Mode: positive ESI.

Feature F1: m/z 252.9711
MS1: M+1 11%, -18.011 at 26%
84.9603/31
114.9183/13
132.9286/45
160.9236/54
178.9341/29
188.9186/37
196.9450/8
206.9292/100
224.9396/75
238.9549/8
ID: Reads as inorganic or metal-containing ion. (p = 0.80). Eluted at 11.6 min. Collision energy 40.

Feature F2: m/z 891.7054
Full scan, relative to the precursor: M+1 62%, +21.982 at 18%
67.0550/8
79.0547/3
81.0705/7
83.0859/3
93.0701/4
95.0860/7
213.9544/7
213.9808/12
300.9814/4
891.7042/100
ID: Tentative composition C55H96NaO7+. (p = 0.78). Eluted at 11.6 min. Collision energy 40.

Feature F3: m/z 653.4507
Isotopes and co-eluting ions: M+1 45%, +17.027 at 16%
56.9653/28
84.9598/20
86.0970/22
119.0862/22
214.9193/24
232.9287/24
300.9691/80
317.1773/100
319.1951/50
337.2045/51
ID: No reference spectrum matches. Formula: undetermined. By mass alone: 119.0862 C9H11+, 86.0970 C5H12N+. Eluted at 11.6 min. Collision energy 40.

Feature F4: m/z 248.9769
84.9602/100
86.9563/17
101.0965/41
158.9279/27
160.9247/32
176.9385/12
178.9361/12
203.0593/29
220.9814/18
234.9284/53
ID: Reads as inorganic or metal-containing ion. (p = 0.80) The spectrum may be mixed. Eluted at 11.6 min. Collision energy 40.

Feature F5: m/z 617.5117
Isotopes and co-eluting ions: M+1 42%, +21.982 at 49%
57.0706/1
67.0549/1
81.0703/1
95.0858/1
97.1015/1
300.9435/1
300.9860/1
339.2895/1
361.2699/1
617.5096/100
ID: Tentative composition C37H70NaO5+. A better scan would help confirm this. (p = 0.75). Eluted at 11.6 min. Collision energy 40.

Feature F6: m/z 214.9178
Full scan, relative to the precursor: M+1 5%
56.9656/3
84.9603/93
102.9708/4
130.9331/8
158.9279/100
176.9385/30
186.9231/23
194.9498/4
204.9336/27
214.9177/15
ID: Reads as inorganic or metal-containing ion. (p = 0.80). Eluted at 11.6 min. Collision energy 40.

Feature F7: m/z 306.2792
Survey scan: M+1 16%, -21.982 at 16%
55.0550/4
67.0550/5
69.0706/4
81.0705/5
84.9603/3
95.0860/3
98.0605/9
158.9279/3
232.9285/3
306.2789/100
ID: [M+H]+ of C20H35NO; a weak lead is 2-[(8Z,11Z)-heptadeca-8,11-dienyl]-4,5-dihydro-1,3-oxazole, CCCCCC=CCC=CCCCCCCCC1=NCCO1 or something close to it. (p = 0.50). Eluted at 11.6 min. Collision energy 40.
Candidates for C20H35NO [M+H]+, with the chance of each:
2-[(8Z,11Z)-heptadeca-8,11-dienyl]-4,5-dihydro-1,3-oxazole, CCCCCC=CCC=CCCCCCCCC1=NCCO1, p=50%
other, p=50%

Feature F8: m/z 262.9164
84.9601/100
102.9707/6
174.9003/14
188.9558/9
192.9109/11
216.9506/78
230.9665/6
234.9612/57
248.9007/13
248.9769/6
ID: Reads as inorganic or metal-containing ion. (p = 0.80) The spectrum may be mixed. Eluted at 11.6 min. Collision energy 40.

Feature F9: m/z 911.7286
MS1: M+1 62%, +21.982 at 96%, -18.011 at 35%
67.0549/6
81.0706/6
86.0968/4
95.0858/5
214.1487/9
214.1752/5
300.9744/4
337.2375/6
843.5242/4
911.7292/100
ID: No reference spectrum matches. Formula: undetermined. By mass alone: 95.0858 C7H11+, 86.0968 C5H12N+, 81.0706 C6H9+, 67.0549 C5H7+. Eluted at 11.6 min. Collision energy 40.

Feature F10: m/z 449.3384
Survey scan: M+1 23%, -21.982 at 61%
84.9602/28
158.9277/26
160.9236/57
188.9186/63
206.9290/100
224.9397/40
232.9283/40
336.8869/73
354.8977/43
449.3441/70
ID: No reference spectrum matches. Formula: undetermined. Eluted at 11.6 min. Collision energy 40.

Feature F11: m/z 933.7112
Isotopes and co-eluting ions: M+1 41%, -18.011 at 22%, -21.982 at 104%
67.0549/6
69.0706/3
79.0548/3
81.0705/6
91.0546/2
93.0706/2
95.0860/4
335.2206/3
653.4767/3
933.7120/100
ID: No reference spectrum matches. Formula: undetermined. By mass alone: 95.0860 C7H11+, 93.0706 C7H9+, 91.0546 C7H7+, 81.0705 C6H9+, 79.0548 C6H7+, 69.0706 C5H9+, 67.0549 C5H7+. Eluted at 11.6 min. Collision energy 40.

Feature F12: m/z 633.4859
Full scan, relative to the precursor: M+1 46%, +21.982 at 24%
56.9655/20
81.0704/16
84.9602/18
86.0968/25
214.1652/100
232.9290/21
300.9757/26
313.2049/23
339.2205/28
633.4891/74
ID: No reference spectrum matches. Formula: undetermined. By mass alone: 86.0968 C5H12N+, 81.0704 C6H9+. Eluted at 11.6 min. Collision energy 40.

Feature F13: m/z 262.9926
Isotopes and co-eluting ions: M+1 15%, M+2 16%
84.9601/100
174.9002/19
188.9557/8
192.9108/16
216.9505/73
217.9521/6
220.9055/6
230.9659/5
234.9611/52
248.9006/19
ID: Reads as inorganic or metal-containing ion. (p = 0.80). Eluted at 11.6 min. Collision energy 40.

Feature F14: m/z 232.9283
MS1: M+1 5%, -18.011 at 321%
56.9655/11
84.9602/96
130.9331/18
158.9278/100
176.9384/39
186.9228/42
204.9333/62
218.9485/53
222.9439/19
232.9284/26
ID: Reads as inorganic or metal-containing ion. (p = 0.80). Eluted at 11.6 min. Collision energy 40.

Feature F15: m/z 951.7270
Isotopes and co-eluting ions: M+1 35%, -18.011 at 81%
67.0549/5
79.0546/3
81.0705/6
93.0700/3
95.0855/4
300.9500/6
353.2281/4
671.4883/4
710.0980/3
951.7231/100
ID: Tentative composition C57H100NaO9+. (p = 0.87). Eluted at 11.6 min. Collision energy 40.

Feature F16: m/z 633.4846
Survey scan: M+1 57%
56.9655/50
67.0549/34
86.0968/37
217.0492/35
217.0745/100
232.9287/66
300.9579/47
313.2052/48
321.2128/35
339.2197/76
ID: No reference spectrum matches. Formula: undetermined. By mass alone: 86.0968 C5H12N+, 67.0549 C5H7+. Eluted at 11.6 min. Collision energy 40.

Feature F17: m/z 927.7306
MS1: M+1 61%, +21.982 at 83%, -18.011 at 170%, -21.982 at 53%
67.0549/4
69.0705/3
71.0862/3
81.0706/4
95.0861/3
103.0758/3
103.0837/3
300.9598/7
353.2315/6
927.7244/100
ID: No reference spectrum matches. Formula: undetermined. By mass alone: 103.0758 C5H11O2+, 95.0861 C7H11+, 81.0706 C6H9+, 71.0862 C5H11+, 69.0705 C5H9+, 67.0549 C5H7+. Eluted at 11.6 min. Collision energy 40.

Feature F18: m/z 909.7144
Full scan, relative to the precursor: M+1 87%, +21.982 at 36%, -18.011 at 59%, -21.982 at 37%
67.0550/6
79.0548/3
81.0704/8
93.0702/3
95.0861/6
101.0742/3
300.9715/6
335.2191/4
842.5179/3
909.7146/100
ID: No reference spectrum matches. Formula: undetermined. By mass alone: 95.0861 C7H11+, 93.0702 C7H9+, 81.0704 C6H9+, 79.0548 C6H7+, 67.0550 C5H7+. Eluted at 11.6 min. Collision energy 40.

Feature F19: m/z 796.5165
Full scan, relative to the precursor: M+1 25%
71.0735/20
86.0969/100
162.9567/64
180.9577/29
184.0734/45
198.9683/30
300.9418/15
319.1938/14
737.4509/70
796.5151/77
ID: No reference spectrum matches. Formula: undetermined. By mass alone: 86.0969 C5H12N+. Eluted at 11.6 min. Collision energy 40.

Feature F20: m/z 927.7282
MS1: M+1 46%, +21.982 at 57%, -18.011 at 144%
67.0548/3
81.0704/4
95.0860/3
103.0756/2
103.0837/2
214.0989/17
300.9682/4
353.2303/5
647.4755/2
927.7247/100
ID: Tentative composition C55H100NaO9+. (p = 0.73). Eluted at 11.6 min. Collision energy 40.

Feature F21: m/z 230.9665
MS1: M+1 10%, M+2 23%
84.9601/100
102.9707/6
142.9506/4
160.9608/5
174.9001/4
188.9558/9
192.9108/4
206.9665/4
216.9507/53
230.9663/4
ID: Reads as inorganic or metal-containing ion. (p = 0.80). Eluted at 11.6 min. Collision energy 40.

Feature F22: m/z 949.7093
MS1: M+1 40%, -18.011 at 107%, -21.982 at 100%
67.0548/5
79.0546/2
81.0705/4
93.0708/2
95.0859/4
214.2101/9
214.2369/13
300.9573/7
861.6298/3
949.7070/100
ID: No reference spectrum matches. Formula: undetermined. By mass alone: 95.0859 C7H11+, 81.0705 C6H9+, 79.0546 C6H7+, 67.0548 C5H7+. Eluted at 11.7 min. Collision energy 40.

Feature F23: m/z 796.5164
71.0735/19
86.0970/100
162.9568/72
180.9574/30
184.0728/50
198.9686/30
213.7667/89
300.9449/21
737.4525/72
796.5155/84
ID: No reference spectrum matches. Formula: undetermined. By mass alone: 86.0970 C5H12N+. Eluted at 11.7 min. Collision energy 40.

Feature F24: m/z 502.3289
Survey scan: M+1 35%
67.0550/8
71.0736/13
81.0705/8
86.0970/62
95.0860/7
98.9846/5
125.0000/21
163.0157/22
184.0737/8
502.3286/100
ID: Ion C26H49NO6P+, likely [M+H]+ of C26H48NO6P; structure open. Likely class: Glycerophospholipids. (p = 0.72). Eluted at 11.7 min. Collision energy 40.

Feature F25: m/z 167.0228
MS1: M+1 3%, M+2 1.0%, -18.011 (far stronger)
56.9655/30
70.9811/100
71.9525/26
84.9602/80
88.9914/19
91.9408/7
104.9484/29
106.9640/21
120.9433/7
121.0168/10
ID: Reads as inorganic or metal-containing ion. (p = 0.80). Eluted at 11.7 min. Collision energy 40.

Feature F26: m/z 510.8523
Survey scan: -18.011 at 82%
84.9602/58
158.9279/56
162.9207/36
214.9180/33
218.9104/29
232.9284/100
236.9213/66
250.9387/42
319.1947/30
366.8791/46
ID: Reads as inorganic or metal-containing ion. (p = 0.80). Eluted at 11.7 min. Collision energy 40.

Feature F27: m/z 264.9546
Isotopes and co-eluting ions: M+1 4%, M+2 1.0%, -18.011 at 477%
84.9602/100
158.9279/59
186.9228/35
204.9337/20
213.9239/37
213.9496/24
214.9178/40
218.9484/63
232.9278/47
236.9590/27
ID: Reads as inorganic or metal-containing ion. (p = 0.80). Eluted at 11.7 min. Collision energy 40.

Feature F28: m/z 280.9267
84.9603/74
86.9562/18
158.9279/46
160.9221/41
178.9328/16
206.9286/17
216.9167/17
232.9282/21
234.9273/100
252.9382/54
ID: Reads as inorganic or metal-containing ion. (p = 0.80) The spectrum may be mixed. Eluted at 11.7 min. Collision energy 40.

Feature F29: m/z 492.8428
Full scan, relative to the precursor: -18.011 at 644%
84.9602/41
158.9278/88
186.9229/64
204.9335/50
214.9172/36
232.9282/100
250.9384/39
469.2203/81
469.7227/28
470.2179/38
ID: Reads as inorganic or metal-containing ion. (p = 0.80). Eluted at 11.7 min. Collision energy 40.

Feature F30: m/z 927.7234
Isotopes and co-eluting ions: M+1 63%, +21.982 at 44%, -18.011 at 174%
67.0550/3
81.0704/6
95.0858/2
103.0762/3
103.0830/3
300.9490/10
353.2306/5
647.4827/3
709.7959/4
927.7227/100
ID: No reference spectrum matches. Formula: undetermined. By mass alone: 103.0762 C5H11O2+, 95.0858 C7H11+, 81.0704 C6H9+, 67.0550 C5H7+. Eluted at 11.7 min. Collision energy 40.

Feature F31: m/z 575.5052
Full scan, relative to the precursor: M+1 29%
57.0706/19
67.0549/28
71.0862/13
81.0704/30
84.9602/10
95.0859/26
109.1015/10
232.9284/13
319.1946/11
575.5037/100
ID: Tentative composition C37H67O4+. A better scan would help confirm this. (p = 0.81). Eluted at 11.7 min. Collision energy 40.

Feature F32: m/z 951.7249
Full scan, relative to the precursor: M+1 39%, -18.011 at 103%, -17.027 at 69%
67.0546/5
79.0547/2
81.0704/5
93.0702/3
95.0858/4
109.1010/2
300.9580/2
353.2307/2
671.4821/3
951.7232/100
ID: Tentative composition C57H100NaO9+. Eluted at 11.7 min. Collision energy 40.

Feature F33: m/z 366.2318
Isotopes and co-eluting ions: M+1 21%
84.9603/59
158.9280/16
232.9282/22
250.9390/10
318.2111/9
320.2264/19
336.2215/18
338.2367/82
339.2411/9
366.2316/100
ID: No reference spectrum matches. Formula: undetermined. Losses from the precursor: CH2O to 336.2215, CH2O2 to 320.2264. Eluted at 11.7 min. Collision energy 40.

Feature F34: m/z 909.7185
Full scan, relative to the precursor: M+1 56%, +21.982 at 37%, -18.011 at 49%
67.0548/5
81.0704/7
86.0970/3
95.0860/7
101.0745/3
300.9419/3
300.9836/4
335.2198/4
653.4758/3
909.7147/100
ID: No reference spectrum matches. Formula: undetermined. By mass alone: 95.0860 C7H11+, 86.0970 C5H12N+, 81.0704 C6H9+, 67.0548 C5H7+. Eluted at 11.7 min. Collision energy 40.

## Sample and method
Organism or sample type: Triticum aestivum
MS platform: Thermo Q Exactive HF-X Orbitrap
Extract: 80% methanol
Strain: Zhoumai 22
Material: grain
Method: positive polarity, C18
Run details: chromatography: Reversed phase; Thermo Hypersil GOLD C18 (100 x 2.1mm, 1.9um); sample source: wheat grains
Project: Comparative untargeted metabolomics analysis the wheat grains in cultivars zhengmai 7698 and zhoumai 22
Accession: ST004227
